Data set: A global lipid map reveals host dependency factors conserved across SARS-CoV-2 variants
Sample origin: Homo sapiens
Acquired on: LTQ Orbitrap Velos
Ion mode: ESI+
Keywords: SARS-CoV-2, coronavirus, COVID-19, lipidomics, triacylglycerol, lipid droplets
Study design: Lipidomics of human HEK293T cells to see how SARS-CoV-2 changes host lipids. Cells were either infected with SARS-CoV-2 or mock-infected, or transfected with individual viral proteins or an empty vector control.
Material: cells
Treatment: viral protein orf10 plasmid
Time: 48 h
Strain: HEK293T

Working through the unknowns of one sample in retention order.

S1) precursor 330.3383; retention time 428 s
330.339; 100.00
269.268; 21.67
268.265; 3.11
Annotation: Ion formula probably C20H44NO2+. This scan alone may not settle the call.

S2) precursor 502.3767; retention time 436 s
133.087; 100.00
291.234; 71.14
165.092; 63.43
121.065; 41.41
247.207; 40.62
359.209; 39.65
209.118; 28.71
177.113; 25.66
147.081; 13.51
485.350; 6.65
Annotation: Main product ions: 247.207 C17H27O+, 165.092 C10H13O2+, 121.065 C8H9O+. Tentatively CCCCCCCCCc1ccc(OCCOCCOCCOCCOCCOCCO)cc1 or a related isomer (C27H48O7, [M+NH4]+). Class: Benzene and substituted derivatives.
Candidates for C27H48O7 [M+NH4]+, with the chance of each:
0.37 CCCCCCCCCc1ccc(OCCOCCOCCOCCOCCOCCO)cc1
0.29 CCCCCCC(C)(C)c1ccc(OCCOCCOCCOCCOCCOCCO)cc1
0.04 CCC(C)CCC(CC)c1ccc(OCCOCCOCCOCCOCCOCCO)cc1
0.30 something else

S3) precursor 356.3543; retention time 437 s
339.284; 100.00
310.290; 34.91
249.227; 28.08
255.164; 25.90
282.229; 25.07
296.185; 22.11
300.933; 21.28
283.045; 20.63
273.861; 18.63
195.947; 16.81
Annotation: Ion formula probably C22H46NO2+. Much of the strong signal is not assigned to this ion.

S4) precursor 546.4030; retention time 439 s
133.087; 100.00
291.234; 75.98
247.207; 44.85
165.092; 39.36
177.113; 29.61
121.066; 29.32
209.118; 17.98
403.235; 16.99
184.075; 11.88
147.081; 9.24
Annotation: Assigned ions: 291.234 C19H31O2+, 247.207 C17H27O+. Tentatively CCCCCCCCCc1ccc(OCCOCCOCCOCCOCCOCCOCCO)cc1 or a related isomer (C29H52O8, [M+NH4]+).
Candidates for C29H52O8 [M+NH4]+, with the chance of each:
0.21 CCCCCCCCCc1ccc(OCCOCCOCCOCCOCCOCCOCCO)cc1
0.17 CCCCCCC(C)(C)c1ccc(OCCOCCOCCOCCOCCOCCOCCO)cc1
0.62 something else

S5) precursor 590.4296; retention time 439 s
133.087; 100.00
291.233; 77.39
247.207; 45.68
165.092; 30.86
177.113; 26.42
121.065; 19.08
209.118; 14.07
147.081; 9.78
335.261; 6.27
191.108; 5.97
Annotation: Main product ions: 291.233 C19H31O2+, 247.207 C17H27O+, 165.092 C10H13O2+. Tentatively CCCCCCCCCc1ccc(OCCOCCOCCOCCOCCOCCOCCOCCO)cc1 or a related isomer (C31H56O9, [M+NH4]+).
Candidates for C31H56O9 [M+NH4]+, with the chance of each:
0.29 CCCCCCCCCc1ccc(OCCOCCOCCOCCOCCOCCOCCOCCO)cc1
0.04 CCC(C)CCC(CC)c1ccc(OCCOCCOCCOCCOCCOCCOCCOCCO)cc1
0.04 CCCCCCC(C)(C)c1ccc(OCCOCCOCCOCCOCCOCCOCCOCCO)cc1
0.03 CCCCC(CCCC)c1ccc(OCCOCCOCCOCCOCCOCCOCCOCCO)cc1
0.60 something else

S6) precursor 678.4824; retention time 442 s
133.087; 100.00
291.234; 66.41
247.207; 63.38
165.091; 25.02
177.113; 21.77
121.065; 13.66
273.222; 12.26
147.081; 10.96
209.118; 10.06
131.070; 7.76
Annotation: Main product ions: 291.234 C19H31O2+, 247.207 C17H27O+, 133.087 C6H13O3+. Tentatively CCCCCCCCCc1ccc(OCCOCCOCCOCCOCCOCCOCCOCCOCCOCCO)cc1 or a related isomer (C35H64O11, [M+NH4]+). Class: Phenol ethers.
Candidates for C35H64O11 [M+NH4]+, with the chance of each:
0.34 CCCCCCCCCc1ccc(OCCOCCOCCOCCOCCOCCOCCOCCOCCOCCO)cc1
0.06 CC(C)CC(C)CC(C)c1ccc(OCCOCCOCCOCCOCCOCCOCCOCCOCCOCCO)cc1
0.06 CCC(C)CCC(CC)c1ccc(OCCOCCOCCOCCOCCOCCOCCOCCOCCOCCO)cc1
0.04 CCCCCCC(C)(C)c1ccc(OCCOCCOCCOCCOCCOCCOCCOCCOCCOCCO)cc1
0.03 CC(C)CCCCCCc1ccc(OCCOCCOCCOCCOCCOCCOCCOCCOCCOCCO)cc1
0.47 something else

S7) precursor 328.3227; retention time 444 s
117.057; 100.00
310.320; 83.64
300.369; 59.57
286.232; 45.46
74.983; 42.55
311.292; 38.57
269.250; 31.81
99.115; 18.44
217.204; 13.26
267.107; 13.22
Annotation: Composition C20H42NO2+; not identified further. Much of the strong signal is not assigned to this ion.

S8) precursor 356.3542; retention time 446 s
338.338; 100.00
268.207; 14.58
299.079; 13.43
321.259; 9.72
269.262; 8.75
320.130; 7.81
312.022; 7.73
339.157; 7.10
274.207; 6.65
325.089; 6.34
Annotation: Ion formula probably C22H46NO2+.

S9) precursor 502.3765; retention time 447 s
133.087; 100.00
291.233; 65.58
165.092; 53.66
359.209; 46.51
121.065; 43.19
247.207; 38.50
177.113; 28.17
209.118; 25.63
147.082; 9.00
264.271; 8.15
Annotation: Tentatively CCCCCCCCCc1ccc(OCCOCCOCCOCCOCCOCCO)cc1 or a related isomer (C27H48O7, [M+NH4]+). Class: Benzene and substituted derivatives.
Candidates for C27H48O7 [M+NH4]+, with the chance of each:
0.37 CCCCCCCCCc1ccc(OCCOCCOCCOCCOCCOCCO)cc1
0.29 CCCCCCC(C)(C)c1ccc(OCCOCCOCCOCCOCCOCCO)cc1
0.04 CCC(C)CCC(CC)c1ccc(OCCOCCOCCOCCOCCOCCO)cc1
0.30 something else

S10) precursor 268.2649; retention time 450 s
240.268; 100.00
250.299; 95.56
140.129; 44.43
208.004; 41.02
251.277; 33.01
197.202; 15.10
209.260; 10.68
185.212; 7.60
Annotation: Ion formula probably C17H34NO+. This scan alone may not settle the call. Much of the strong signal is not assigned to this ion.

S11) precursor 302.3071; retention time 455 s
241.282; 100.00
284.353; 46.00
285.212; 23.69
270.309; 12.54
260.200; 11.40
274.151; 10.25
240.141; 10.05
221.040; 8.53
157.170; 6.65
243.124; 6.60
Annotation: Ion formula probably C18H40NO2+. Much of the strong signal is not assigned to this ion.

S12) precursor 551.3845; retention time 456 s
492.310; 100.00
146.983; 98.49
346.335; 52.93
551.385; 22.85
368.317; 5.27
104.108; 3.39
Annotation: Mass differences fit C3H9N to 492.310. Ion formula probably C32H52N2NaO4+. Another ion of the same compound would help confirm this.

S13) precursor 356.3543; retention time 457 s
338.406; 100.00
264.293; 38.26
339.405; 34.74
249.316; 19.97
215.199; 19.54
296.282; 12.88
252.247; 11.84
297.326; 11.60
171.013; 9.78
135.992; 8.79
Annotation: Ion formula probably C22H46NO2+. Much of the strong signal is not assigned to this ion.

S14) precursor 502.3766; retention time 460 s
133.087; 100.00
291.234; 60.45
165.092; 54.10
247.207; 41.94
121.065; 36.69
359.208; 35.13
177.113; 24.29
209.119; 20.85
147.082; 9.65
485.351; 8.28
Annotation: Tentatively CCCCCCCCCc1ccc(OCCOCCOCCOCCOCCOCCO)cc1 or a related isomer (C27H48O7, [M+NH4]+). Class: Benzene and substituted derivatives.
Candidates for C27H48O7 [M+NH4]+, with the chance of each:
0.37 CCCCCCCCCc1ccc(OCCOCCOCCOCCOCCOCCO)cc1
0.29 CCCCCCC(C)(C)c1ccc(OCCOCCOCCOCCOCCOCCO)cc1
0.04 CCC(C)CCC(CC)c1ccc(OCCOCCOCCOCCOCCOCCO)cc1
0.30 something else

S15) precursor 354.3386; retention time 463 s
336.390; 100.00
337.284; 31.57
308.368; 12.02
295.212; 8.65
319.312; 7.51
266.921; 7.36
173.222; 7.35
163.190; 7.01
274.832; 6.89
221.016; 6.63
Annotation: Ion formula probably C22H44NO2+. Much of the strong signal is not assigned to this ion.

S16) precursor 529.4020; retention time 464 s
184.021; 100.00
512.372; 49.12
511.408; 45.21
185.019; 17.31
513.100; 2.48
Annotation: Ion formula probably C32H53N2O4+. This scan alone may not settle the call. Much of the strong signal is not assigned to this ion.

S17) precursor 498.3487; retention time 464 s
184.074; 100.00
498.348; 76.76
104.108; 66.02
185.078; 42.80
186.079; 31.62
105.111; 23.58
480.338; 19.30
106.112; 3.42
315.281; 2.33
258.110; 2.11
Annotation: Mass differences fit H2O to 480.338. Composition C24H51NO7P+; not identified further. Class: Glycerophospholipids. What was isolated is the M+2 isotope of that ion.

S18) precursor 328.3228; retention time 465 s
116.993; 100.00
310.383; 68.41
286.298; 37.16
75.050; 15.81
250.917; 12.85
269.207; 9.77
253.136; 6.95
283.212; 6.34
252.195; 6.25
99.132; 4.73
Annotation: Ion formula probably C20H42NO2+. Much of the strong signal is not assigned to this ion.

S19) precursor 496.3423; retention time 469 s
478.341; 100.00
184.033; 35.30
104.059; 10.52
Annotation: Ion formula probably C24H51NO7P+. This scan alone may not settle the call. Much of the strong signal is not assigned to this ion.

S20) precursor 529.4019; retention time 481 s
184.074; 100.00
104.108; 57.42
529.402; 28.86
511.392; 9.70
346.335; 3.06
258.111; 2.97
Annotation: Ranked ion formulas (unconfirmed): C32H53N2O4+ (93% of fragment height). Top candidate: [M+H]+ of C32H52N2O4. Under C32H53N2O4+: fragments: 511.392 C32H51N2O3+, 104.108 C5H14NO+.

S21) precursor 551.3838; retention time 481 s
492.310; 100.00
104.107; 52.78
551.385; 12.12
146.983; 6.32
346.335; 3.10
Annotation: Mass differences fit C3H9N to 492.310. Low-mass fragments fit 104.107 C5H14NO+. Commonly read as 104.107 (choline), though other structures fit.

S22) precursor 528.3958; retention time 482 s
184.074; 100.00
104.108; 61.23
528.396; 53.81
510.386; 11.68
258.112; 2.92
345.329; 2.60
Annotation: Mass differences fit H2O to 510.386. Low-mass fragments fit 104.108 C5H14NO+. Commonly read as 104.108 (choline), though other structures fit.

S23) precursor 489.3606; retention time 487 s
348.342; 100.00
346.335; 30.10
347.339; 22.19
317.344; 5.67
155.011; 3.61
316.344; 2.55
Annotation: Ion formula probably C30H49O5+. This scan alone may not settle the call.
Candidates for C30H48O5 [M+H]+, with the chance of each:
0.11 bayogenin, CC1(C)CCC2(C(=O)O)CCC3(C)C(=CCC4C5(C)CC(O)C(O)C(C)(CO)C5CCC43C)C2C1
0.89 something else

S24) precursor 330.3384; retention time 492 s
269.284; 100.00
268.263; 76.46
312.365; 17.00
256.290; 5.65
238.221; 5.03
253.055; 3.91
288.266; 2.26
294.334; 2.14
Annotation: Composition C20H44NO2+; not identified further.

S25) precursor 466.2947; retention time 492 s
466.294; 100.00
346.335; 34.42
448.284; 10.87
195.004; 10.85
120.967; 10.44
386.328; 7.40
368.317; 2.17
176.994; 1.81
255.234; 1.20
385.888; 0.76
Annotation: Mass differences fit H2O to 448.284, HPO3 to 386.328.

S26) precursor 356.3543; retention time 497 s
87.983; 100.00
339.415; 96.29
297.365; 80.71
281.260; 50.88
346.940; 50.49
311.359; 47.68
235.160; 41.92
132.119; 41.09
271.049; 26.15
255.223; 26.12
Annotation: Ion formula probably C22H46NO2+. Much of the strong signal is not assigned to this ion.

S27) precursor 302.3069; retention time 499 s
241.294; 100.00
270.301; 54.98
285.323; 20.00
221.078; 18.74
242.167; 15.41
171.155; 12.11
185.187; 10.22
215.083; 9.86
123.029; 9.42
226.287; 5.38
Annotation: Composition C18H40NO2+; not identified further. Much of the strong signal is not assigned to this ion.

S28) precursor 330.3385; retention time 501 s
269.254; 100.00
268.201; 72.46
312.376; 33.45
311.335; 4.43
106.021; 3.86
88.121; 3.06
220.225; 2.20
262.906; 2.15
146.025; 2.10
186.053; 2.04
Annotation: Ion formula probably C20H44NO2+. Much of the strong signal is not assigned to this ion.

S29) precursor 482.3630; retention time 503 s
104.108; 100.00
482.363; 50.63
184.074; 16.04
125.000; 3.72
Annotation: Main product ions: 184.074 C5H15NO4P+, 104.108 C5H14NO+. Likely the lipid LPC O-16:0 (C24H52NO6P, [M+H]+).

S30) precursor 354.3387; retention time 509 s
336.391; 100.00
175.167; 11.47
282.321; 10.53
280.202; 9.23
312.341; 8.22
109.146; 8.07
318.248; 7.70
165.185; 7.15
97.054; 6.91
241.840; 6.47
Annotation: Ion formula probably C22H44NO2+. This scan alone may not settle the call. Much of the strong signal is not assigned to this ion.

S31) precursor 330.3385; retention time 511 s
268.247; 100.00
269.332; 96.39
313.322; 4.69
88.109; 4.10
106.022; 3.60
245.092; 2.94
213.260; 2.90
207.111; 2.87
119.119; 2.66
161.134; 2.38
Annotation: Ion formula probably C20H44NO2+. Much of the strong signal is not assigned to this ion.

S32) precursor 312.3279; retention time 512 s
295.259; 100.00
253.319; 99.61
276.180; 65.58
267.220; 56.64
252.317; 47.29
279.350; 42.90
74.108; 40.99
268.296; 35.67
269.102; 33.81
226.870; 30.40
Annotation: Composition C20H42NO+; not identified further. This scan alone may not settle the call. Much of the strong signal is not assigned to this ion.

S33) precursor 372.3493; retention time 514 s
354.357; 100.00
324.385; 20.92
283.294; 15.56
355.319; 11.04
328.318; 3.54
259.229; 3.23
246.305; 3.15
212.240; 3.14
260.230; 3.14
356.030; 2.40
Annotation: Ion formula probably C22H46NO3+. This scan alone may not settle the call. Much of the strong signal is not assigned to this ion.

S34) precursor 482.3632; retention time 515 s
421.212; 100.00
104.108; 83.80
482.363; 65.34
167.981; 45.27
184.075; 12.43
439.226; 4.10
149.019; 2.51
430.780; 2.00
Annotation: Composition C24H53NO6P+; not identified further. This scan alone may not settle the call.
